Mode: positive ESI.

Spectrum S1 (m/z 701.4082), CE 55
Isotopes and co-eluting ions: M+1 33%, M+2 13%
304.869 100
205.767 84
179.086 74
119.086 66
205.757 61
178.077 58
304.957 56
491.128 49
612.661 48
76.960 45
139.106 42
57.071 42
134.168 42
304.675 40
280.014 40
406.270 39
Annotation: Best ion formula, uncertain: C42H63KO4P+. This ion alone may not settle the call. Much of the strong signal is not assigned to this ion. Retention time: 14.0 min.

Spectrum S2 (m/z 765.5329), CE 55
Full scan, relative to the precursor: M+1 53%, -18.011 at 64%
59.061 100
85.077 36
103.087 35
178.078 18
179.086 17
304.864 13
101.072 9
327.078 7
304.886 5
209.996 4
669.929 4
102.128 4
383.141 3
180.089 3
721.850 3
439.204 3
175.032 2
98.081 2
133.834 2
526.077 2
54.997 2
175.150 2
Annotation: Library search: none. Formula: undetermined. Low-mass fragments fit 103.087 C4H11N2O+, 101.072 C4H9N2O+, 85.077 C4H9N2+. Retention time: 13.9 min.

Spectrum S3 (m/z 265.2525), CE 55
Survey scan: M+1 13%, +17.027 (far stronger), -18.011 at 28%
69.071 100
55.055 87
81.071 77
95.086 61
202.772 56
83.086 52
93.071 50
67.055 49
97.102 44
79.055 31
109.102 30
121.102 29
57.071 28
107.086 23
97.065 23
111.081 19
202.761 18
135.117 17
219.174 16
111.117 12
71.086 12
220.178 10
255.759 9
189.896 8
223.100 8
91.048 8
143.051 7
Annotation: C18H33O+; most likely C18H34O2 as [M+H-H2O]+. No structure assigned. Retention time: 14.0 min.
Assigned peaks: m/z 135.117 C10H15+; m/z 121.102 C9H13+; m/z 111.117 C8H15+; m/z 111.081 C7H11O+; m/z 109.102 C8H13+; m/z 107.086 C8H11+; m/z 97.102 C7H13+; m/z 97.065 C6H9O+; m/z 95.086 C7H11+; m/z 93.071 C7H9+; m/z 83.086 C6H11+; m/z 81.071 C6H9+; m/z 79.055 C6H7+; m/z 71.086 C5H11+; m/z 69.071 C5H9+; m/z 67.055 C5H7+; m/z 57.071 C4H9+; m/z 55.055 C4H7+

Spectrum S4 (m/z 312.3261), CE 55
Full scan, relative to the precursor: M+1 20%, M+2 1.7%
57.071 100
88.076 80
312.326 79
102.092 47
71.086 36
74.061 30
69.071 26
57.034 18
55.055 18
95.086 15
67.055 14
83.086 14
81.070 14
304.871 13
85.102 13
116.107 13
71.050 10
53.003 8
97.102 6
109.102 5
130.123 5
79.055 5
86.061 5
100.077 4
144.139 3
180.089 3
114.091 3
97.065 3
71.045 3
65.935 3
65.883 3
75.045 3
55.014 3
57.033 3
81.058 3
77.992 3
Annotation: Tentatively Icosanamide, CCCCCCCCCCCCCCCCCCCC(N)=O or a related isomer (C20H41NO, [M+H]+). Retention time: 13.9 min.
Ranked candidates for C20H41NO [M+H]+: Icosanamide, CCCCCCCCCCCCCCCCCCCC(N)=O: 35%; other: 65%
Assigned peaks: m/z 312.326 C20H42NO+ (precursor); m/z 130.123 C7H16NO+; m/z 116.107 C6H14NO+; m/z 109.102 C8H13+; m/z 102.092 C5H12NO+; m/z 97.102 C7H13+; m/z 95.086 C7H11+; m/z 88.076 C4H10NO+; m/z 86.061 C4H8NO+; m/z 85.102 C6H13+; m/z 83.086 C6H11+; m/z 81.070 C6H9+; m/z 79.055 C6H7+; m/z 74.061 C3H8NO+; m/z 71.086 C5H11+; m/z 71.050 C4H7O+; m/z 69.071 C5H9+; m/z 67.055 C5H7+; m/z 57.071 C4H9+; m/z 57.034 C3H5O+; m/z 55.055 C4H7+

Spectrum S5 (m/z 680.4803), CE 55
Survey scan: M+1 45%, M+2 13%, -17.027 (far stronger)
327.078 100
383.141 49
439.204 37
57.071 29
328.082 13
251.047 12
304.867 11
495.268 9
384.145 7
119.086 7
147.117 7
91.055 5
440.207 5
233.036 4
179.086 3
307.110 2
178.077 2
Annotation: C42H67NO4P+; most likely C42H63O4P as [M+NH4]+. No structure assigned. Retention time: 14.0 min.

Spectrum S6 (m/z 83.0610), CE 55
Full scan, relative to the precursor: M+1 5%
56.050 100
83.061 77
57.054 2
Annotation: C4H7N2+; most likely C4H6N2 as [M+H]+. No structure assigned. Retention time: 14.0 min.
Ranked candidates for C4H6N2 [M+H]+: Fomepizole, Cc1cn[nH]c1: 29%; 4-methylimidazole, Cc1cnc[nH]1: 8%; 1-Methylimidazole, Cn1ccnc1: 8%; 2-Methylimidazole, Cc1ncc[nH]1: 4%; other: 51%
Assigned peaks: m/z 83.061 C4H7N2+ (precursor); m/z 56.050 C3H6N+ (HCN lost)

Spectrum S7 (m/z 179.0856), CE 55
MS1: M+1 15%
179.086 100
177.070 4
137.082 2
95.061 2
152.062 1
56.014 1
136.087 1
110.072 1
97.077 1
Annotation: Composition C14H11+; not identified further. This scan alone may not settle the call. Retention time: 14.0 min.

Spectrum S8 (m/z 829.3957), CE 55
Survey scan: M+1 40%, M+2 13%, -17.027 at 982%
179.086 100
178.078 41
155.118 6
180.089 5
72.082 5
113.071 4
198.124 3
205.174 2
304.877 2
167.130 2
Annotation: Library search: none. Formula: undetermined. Low-mass fragments fit 155.118 C8H15N2O+, 72.082 C4H10N+. Retention time: 13.9 min.

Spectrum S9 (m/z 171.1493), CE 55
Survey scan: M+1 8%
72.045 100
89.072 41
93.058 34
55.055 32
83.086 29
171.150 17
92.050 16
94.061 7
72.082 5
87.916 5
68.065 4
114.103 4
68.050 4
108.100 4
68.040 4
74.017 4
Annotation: C9H19N2O+; most likely C9H18N2O as [M+H]+. No structure assigned. Retention time: 14.0 min.
Ranked candidates for C9H18N2O [M+H]+: 3-Cyclohexyl-1,1-dimethylurea, CN(C)C(=O)NC1CCCCC1: 17%; other: 83%
Assigned peaks: m/z 171.150 C9H19N2O+ (precursor); m/z 93.058 C6H7N+•; m/z 92.050 C6H6N+ (C3H13NO lost); m/z 89.072 C3H9N2O+ (C6H10 lost); m/z 83.086 C6H11+ (C3H8N2O lost); m/z 72.082 C4H10N+ (C5H9NO lost); m/z 72.045 C3H6NO+ (C6H13N lost); m/z 68.050 C4H6N+; m/z 55.055 C4H7+

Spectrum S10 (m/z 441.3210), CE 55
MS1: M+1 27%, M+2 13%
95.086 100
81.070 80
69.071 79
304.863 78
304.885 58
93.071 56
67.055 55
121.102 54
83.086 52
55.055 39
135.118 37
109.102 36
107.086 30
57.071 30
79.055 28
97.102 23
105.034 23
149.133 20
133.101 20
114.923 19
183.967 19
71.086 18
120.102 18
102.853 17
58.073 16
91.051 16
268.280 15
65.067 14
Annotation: C25H45O6+; most likely C25H44O6 as [M+H]+. No structure assigned. Retention time: 13.9 min.
Assigned peaks: m/z 149.133 C11H17+; m/z 135.118 C10H15+; m/z 133.101 C10H13+; m/z 121.102 C9H13+; m/z 109.102 C8H13+; m/z 107.086 C8H11+; m/z 105.034 C7H5O+; m/z 97.102 C7H13+; m/z 95.086 C7H11+; m/z 93.071 C7H9+; m/z 83.086 C6H11+; m/z 81.070 C6H9+; m/z 79.055 C6H7+; m/z 71.086 C5H11+; m/z 69.071 C5H9+; m/z 67.055 C5H7+; m/z 57.071 C4H9+; m/z 55.055 C4H7+

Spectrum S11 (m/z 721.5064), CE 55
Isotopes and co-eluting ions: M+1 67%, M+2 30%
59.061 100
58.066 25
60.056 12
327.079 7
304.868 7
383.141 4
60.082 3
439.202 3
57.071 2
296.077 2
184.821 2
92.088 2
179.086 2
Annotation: Best ion formula, uncertain: C44H70N2O4P+. This ion alone may not settle the call. Retention time: 14.0 min.
Assigned peaks: m/z 59.061 C2H7N2+; m/z 58.066 C3H8N+

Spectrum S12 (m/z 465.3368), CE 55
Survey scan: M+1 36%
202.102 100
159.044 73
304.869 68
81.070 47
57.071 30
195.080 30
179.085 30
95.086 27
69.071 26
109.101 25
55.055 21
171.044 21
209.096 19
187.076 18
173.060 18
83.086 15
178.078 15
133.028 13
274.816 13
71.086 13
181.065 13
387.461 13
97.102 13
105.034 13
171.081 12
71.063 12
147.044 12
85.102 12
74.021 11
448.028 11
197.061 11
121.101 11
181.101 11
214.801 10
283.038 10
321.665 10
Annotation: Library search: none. Formula: undetermined. Low-mass fragments fit 121.101 C9H13+, 109.101 C8H13+, 97.102 C7H13+, 95.086 C7H11+, 85.102 C6H13+, 83.086 C6H11+, 81.070 C6H9+, 71.086 C5H11+. Retention time: 14.0 min.

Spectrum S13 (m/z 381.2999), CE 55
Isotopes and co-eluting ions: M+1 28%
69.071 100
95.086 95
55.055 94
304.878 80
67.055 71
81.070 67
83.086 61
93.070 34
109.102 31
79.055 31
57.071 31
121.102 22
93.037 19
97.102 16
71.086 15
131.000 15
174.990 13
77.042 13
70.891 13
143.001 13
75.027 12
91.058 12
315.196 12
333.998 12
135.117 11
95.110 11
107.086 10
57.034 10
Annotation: Best ion formula, uncertain: C23H41O4+. Retention time: 13.9 min.
Assigned peaks: m/z 135.117 C10H15+; m/z 121.102 C9H13+; m/z 109.102 C8H13+; m/z 107.086 C8H11+; m/z 97.102 C7H13+; m/z 95.086 C7H11+; m/z 93.070 C7H9+; m/z 83.086 C6H11+; m/z 81.070 C6H9+; m/z 79.055 C6H7+; m/z 71.086 C5H11+; m/z 69.071 C5H9+; m/z 67.055 C5H7+; m/z 57.071 C4H9+; m/z 57.034 C3H5O+; m/z 55.055 C4H7+

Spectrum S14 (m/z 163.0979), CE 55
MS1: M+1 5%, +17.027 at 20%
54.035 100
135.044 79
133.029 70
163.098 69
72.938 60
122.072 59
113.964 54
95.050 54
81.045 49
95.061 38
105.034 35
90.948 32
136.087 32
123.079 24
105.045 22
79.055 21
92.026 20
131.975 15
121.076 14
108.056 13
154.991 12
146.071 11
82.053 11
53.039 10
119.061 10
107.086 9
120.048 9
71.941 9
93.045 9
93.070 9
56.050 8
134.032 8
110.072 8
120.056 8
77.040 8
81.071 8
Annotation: Composition C8H11N4+; not identified further. Retention time: 14.0 min.

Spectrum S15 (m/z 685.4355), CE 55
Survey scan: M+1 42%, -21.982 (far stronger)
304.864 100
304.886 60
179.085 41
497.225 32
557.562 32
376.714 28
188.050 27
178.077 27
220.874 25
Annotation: Composition C42H63NaO4P+; not identified further. This ion alone may not settle the call. Much of the strong signal is not assigned to this ion. Retention time: 14.0 min.

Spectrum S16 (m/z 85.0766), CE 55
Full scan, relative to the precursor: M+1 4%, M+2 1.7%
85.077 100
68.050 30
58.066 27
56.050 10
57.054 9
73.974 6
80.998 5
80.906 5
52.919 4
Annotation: C4H9N2+; most likely C4H8N2 as [M+H]+. No structure assigned. Retention time: 14.0 min.
Assigned peaks: m/z 85.077 C4H9N2+ (precursor); m/z 68.050 C4H6N+ (NH3 lost); m/z 58.066 C3H8N+ (HCN lost); m/z 56.050 C3H6N+ (CH3N lost)

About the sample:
Sample origin: Bacteroides thetaiotaomicron
MS platform: Thermo Q-Exactive HF
Time: 24 h
Treatment: 13C-labelled inulin tracer
Method: Fmoc-derivatization-LC-HRMS
Material: microbial cells
Strain: ATCC 29148
Project: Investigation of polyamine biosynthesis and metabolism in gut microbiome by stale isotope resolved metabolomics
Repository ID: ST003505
